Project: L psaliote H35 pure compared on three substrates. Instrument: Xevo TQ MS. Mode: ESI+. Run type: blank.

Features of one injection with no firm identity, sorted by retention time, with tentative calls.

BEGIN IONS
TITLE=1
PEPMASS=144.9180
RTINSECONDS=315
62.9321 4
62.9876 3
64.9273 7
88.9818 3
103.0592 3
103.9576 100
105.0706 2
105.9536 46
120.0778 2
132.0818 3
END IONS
Reads as inorganic or metal-containing ion. Confidence 0.80.

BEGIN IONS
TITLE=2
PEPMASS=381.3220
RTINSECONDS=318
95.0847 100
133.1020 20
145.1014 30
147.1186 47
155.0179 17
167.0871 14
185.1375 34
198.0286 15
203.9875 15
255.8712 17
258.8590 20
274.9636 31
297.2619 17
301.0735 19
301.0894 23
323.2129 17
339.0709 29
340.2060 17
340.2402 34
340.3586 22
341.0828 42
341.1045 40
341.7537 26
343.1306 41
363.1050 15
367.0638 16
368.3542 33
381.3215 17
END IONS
No confident formula. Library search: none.

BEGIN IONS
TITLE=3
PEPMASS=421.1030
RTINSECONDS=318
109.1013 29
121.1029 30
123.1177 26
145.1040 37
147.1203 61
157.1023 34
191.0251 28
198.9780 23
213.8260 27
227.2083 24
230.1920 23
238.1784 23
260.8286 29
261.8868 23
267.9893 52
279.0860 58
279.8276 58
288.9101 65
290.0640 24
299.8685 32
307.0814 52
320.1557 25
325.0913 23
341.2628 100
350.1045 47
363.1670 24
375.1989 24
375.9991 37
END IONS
No confident formula. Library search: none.

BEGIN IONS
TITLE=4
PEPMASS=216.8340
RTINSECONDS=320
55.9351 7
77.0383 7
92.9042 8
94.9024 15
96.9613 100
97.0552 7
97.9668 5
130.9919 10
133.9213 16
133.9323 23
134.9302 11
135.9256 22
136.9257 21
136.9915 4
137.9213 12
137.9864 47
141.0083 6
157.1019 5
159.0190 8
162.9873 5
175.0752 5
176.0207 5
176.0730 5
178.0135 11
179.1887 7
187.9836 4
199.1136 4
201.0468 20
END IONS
No confident formula. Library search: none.

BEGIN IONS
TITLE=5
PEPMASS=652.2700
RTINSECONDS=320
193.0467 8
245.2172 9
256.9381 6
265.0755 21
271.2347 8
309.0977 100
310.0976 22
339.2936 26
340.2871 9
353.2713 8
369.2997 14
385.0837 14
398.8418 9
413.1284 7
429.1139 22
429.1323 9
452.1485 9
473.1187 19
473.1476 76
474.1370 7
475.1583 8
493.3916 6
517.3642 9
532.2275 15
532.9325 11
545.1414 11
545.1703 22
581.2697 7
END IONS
Formula candidates: C32H41F3N3O6S+ (score 0.20, explains 85%). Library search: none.

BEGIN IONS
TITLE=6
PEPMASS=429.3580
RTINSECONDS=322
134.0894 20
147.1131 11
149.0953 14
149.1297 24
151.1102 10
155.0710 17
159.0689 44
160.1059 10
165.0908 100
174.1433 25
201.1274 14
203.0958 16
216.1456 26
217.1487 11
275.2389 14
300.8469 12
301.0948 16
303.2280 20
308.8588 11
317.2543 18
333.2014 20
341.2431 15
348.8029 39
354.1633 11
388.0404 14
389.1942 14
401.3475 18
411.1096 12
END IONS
No confident formula. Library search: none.

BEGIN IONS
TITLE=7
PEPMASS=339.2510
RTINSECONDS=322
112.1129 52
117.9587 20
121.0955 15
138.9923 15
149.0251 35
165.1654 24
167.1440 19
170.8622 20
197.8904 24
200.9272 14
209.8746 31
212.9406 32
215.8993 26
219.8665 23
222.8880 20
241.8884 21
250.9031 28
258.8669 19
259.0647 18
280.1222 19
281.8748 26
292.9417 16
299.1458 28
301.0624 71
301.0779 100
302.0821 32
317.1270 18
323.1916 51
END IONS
No confident formula. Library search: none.

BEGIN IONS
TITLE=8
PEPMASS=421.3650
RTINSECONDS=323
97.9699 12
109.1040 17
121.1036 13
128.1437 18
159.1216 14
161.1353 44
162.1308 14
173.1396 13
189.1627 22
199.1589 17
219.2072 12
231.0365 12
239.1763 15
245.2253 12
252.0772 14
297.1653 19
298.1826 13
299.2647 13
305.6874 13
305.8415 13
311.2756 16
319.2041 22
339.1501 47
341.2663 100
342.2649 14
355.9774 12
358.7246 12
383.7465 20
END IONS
No confident formula. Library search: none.

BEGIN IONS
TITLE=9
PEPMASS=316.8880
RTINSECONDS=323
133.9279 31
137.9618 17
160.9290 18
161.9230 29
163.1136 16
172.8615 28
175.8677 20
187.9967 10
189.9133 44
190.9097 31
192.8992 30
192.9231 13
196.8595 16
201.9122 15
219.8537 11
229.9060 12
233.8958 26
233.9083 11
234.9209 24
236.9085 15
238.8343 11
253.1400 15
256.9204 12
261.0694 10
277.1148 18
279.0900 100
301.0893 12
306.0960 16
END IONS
Reads as inorganic or metal-containing ion. Confidence 0.65.

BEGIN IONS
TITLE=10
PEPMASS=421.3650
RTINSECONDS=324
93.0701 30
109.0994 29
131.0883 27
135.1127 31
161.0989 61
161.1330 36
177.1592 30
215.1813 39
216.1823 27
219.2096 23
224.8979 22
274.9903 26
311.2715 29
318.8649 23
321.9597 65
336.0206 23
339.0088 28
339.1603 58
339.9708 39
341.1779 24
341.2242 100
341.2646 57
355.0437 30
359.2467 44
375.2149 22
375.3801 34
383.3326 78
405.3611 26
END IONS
No confident formula. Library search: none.

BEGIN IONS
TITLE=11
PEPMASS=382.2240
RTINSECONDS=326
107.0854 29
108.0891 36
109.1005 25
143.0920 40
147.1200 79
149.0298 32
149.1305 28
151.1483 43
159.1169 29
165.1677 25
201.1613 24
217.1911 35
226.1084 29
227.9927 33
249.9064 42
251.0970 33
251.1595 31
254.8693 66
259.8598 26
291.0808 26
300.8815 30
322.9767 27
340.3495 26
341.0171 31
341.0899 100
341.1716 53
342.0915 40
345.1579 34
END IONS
No confident formula. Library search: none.

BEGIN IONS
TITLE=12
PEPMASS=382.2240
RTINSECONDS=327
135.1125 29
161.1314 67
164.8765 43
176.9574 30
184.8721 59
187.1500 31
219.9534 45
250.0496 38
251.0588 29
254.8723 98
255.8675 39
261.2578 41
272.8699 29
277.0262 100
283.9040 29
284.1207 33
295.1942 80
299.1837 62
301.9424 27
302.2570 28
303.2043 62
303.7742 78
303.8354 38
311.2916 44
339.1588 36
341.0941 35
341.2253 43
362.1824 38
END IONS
Mass differences fit HPO3 to 302.2570. No confident formula. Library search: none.

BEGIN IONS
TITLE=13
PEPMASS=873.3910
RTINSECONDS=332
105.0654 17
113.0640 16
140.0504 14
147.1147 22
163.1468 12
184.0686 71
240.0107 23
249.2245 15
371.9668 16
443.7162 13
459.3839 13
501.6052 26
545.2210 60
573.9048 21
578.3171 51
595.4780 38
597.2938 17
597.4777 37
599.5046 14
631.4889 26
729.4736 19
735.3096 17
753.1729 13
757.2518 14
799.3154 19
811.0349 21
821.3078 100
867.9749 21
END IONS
No confident formula. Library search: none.

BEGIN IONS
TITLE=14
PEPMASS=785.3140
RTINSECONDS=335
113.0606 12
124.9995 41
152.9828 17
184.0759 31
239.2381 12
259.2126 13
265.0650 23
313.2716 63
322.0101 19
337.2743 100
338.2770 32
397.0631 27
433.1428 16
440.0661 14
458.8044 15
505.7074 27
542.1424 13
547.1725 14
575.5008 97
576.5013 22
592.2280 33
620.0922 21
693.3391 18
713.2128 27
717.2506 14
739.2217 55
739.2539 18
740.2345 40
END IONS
Mass differences fit C5H8 to 717.2506. No confident formula. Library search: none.

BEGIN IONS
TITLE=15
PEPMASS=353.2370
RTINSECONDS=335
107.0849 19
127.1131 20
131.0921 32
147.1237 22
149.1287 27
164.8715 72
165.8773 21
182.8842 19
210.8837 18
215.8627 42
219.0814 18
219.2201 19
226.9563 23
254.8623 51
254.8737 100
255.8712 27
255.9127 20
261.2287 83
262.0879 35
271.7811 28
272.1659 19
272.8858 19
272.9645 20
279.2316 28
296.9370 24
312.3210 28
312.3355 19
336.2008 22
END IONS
No confident formula. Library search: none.

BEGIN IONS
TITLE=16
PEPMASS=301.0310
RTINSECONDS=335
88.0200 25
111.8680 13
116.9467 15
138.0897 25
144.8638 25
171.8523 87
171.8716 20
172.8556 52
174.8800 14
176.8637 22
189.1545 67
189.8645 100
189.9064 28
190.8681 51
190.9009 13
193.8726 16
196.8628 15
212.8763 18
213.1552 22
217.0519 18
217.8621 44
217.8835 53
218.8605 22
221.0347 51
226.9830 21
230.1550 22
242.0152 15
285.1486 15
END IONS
Reads as inorganic or metal-containing ion. Confidence 0.65.

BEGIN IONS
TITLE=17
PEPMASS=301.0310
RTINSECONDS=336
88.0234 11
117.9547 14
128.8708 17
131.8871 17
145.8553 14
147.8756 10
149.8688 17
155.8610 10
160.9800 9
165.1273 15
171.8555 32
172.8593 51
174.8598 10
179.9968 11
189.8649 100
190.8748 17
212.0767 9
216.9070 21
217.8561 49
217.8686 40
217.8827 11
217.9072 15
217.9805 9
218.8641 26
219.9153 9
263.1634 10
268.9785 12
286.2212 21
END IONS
Reads as inorganic or metal-containing ion. Confidence 0.65.

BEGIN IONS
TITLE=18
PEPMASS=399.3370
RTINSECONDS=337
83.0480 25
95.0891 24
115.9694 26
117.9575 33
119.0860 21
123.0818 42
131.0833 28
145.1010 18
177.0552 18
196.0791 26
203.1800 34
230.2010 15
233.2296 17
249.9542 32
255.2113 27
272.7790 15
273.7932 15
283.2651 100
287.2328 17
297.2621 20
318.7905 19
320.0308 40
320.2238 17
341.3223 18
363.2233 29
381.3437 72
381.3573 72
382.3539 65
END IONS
No confident formula. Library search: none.

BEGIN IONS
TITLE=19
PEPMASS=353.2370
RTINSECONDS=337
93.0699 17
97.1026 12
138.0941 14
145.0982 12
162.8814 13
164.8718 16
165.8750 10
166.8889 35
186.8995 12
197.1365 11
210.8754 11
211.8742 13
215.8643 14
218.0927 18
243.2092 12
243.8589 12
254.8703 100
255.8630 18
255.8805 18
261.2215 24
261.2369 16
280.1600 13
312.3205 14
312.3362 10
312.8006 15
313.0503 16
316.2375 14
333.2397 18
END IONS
No confident formula. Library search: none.
